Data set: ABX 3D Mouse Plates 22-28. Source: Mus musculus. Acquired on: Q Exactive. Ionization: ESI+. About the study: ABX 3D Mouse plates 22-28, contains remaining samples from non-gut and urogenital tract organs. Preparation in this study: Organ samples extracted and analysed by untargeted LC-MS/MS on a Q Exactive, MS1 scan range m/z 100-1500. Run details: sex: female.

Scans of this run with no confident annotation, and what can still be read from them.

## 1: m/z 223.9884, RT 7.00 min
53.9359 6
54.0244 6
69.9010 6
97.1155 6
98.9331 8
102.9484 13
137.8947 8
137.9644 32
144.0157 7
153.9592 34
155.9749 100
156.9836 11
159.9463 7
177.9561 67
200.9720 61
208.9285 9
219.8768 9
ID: Reads as inorganic or metal-containing ion. Estimated probability 0.80.

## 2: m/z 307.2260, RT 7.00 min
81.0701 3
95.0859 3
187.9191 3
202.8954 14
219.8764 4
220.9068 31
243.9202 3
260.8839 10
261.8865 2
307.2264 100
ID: Ion formula probably C19H31O3+. This scan alone may not settle the call.

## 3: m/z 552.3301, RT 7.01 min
60.0449 9 C2H6NO+
69.0701 19 C5H9+
81.0702 18 C6H9+
83.0860 8 C6H11+
88.0394 87 C3H6NO2+
95.0854 22 C7H11+
97.1012 6 C7H13+
98.9842 16 H4O4P+
104.1069 23 C5H14NO+
105.1102 6
106.0499 60 C3H8NO3+
155.0101 38 C3H8O5P+
184.0738 18 C5H15NO4P+
293.2825 14
364.7891 6
367.3207 100 C23H43O3+
368.3249 11
380.3146 18 C23H42NO3+
ID: Tentatively the lipid LPS 20:1 (C26H50NO9P, [M+H]+). Estimated probability 0.58.
